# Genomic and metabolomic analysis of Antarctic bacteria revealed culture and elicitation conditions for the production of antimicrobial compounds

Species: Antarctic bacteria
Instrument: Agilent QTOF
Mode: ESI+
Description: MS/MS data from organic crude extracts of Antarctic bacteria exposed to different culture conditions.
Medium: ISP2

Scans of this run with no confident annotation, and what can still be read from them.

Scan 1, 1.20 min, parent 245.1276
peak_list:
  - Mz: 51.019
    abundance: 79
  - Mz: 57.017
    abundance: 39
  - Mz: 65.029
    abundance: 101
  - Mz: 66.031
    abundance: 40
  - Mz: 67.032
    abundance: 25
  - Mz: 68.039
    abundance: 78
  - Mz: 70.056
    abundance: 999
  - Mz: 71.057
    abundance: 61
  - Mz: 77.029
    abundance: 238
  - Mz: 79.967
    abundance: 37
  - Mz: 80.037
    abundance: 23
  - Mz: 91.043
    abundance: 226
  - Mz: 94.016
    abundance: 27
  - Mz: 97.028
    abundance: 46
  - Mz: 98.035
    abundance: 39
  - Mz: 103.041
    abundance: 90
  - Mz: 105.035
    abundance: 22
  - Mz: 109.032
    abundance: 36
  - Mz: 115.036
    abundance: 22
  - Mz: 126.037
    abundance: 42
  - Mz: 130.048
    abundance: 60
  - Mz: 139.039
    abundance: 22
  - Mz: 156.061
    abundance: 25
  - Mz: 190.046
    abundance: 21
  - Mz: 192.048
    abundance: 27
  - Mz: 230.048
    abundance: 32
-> Tentative composition C14H17N2O2+. This scan alone may not settle the call. Much of the strong signal is not assigned to this ion.

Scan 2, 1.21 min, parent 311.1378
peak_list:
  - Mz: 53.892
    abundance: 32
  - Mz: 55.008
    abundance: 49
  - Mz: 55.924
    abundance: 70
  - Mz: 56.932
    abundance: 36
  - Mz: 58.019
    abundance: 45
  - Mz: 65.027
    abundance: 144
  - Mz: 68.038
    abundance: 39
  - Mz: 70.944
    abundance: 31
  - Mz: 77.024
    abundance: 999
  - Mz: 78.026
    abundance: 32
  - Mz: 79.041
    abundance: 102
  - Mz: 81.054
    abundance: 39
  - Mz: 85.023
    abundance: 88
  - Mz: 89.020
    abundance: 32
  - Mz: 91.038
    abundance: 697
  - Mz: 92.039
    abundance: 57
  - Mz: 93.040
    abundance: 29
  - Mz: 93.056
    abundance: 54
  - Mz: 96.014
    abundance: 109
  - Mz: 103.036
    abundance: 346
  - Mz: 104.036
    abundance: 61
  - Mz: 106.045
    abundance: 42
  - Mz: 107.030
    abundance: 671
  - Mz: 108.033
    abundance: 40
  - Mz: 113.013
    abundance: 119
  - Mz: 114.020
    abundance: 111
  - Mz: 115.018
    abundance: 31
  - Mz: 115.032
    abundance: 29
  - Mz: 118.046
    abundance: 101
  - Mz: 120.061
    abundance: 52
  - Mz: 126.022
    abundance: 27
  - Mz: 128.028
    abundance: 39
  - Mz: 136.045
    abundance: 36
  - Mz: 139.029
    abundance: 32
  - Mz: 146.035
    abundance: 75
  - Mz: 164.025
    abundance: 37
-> Ion C18H19N2O3+, likely [M+H]+ of C18H18N2O3; structure open. This scan alone may not settle the call.
Peak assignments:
- 114.020 C4H4NO3+
- 91.038 C3H7O3+
- 77.024 C2H5O3+
Possible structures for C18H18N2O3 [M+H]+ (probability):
- 0.30 cyclo(L-Tyr-Phe), O=C1NC(Cc2ccc(O)cc2)C(=O)NC1Cc1ccccc1
- 0.70 none of these

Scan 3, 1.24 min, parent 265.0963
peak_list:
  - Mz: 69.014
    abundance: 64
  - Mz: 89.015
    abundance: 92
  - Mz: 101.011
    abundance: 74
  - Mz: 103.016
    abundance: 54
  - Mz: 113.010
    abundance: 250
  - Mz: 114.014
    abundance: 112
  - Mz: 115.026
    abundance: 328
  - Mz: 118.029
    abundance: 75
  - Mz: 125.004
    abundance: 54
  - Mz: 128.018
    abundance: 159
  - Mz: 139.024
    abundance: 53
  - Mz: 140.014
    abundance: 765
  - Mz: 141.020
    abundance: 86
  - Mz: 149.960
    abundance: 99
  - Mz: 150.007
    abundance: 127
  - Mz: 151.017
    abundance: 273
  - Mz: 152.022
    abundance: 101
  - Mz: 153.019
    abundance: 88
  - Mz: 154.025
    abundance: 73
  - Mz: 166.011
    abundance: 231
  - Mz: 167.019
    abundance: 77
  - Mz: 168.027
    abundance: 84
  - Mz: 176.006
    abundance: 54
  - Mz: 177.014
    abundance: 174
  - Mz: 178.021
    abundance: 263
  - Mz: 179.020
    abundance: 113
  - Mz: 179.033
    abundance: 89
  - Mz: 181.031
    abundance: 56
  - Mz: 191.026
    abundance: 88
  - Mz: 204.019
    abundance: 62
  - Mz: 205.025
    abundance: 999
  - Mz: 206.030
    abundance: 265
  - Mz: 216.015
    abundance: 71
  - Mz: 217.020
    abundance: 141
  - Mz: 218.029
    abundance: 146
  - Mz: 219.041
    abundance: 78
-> Composition C16H13N2O2+; not identified further. This scan alone may not settle the call. Much of the strong signal is not assigned to this ion.

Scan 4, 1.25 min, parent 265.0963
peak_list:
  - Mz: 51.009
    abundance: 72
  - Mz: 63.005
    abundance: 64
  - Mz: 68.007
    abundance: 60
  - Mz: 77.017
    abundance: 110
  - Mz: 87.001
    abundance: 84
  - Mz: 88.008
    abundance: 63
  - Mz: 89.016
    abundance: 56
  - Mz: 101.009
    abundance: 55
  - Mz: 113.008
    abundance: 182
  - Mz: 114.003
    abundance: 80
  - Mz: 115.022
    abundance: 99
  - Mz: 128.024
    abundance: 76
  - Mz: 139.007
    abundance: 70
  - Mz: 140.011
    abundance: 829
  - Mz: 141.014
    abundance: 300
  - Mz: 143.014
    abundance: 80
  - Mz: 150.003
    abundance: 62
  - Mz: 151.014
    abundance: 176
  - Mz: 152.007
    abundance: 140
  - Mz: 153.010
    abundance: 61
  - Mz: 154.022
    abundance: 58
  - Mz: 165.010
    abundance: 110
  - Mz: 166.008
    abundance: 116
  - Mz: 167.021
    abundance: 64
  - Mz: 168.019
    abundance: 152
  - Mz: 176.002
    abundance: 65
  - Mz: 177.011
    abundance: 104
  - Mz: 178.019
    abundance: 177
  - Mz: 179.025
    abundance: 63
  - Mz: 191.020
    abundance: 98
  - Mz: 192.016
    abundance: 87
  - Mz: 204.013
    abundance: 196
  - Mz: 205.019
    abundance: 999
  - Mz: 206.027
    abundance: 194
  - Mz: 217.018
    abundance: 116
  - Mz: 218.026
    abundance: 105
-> Composition C16H13N2O2+; not identified further. This scan alone may not settle the call. Much of the strong signal is not assigned to this ion.

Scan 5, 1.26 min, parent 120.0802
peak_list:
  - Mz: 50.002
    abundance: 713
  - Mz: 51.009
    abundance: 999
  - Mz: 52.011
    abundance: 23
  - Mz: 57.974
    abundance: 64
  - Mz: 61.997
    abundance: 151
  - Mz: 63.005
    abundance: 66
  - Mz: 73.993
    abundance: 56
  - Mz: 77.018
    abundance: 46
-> Composition C8H10N+; not identified further. Much of the strong signal is not assigned to this ion.

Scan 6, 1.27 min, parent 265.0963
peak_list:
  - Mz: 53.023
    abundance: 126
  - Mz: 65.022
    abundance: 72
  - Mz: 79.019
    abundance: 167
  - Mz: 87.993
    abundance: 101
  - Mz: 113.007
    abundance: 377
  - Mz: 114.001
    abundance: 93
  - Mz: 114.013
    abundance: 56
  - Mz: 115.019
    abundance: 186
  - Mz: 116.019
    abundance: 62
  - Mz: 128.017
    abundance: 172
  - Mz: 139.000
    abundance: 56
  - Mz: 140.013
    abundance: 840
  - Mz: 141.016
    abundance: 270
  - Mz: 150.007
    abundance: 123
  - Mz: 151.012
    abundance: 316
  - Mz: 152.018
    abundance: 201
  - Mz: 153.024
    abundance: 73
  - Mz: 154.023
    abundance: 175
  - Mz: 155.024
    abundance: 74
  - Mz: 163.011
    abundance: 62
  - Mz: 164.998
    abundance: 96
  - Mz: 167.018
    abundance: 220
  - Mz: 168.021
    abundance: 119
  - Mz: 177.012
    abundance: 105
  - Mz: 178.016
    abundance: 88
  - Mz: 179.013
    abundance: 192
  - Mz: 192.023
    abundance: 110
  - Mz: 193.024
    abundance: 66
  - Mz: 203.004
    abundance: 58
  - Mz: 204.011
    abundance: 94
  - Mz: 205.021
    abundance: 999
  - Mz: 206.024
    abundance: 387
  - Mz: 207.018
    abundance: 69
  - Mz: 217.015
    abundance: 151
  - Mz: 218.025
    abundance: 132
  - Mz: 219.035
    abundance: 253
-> Tentative composition C16H13N2O2+. This scan alone may not settle the call. Much of the strong signal is not assigned to this ion.

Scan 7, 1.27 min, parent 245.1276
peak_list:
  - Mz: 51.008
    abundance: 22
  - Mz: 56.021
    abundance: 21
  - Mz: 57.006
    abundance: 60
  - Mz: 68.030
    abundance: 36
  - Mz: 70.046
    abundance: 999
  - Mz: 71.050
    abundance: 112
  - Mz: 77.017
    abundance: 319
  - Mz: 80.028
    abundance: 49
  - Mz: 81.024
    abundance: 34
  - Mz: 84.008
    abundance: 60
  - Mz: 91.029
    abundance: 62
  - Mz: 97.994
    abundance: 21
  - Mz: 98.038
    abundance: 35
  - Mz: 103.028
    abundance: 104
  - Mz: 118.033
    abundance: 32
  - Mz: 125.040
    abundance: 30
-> Tentative composition C14H17N2O2+. This scan alone may not settle the call. Much of the strong signal is not assigned to this ion.

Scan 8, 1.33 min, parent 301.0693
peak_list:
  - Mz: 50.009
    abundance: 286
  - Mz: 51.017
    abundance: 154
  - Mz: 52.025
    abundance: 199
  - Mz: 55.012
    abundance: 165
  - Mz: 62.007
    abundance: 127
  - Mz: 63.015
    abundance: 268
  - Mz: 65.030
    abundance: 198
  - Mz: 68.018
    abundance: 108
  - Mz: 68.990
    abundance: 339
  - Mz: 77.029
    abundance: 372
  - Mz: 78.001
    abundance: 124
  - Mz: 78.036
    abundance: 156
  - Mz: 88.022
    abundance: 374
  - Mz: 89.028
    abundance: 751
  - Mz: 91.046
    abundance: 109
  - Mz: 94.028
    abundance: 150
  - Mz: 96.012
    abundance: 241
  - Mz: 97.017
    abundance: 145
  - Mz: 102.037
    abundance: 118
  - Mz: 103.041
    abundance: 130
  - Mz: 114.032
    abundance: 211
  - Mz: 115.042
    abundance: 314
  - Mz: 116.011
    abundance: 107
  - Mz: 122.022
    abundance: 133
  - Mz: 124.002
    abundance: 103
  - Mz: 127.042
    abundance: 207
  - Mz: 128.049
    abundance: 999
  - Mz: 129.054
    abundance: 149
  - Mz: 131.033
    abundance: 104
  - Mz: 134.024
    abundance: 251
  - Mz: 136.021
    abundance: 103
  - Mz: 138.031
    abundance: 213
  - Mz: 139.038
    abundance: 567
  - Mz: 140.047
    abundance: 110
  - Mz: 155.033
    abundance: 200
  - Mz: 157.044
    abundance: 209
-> Composition C16H13O6+; not identified further. This scan alone may not settle the call. Much of the strong signal is not assigned to this ion.
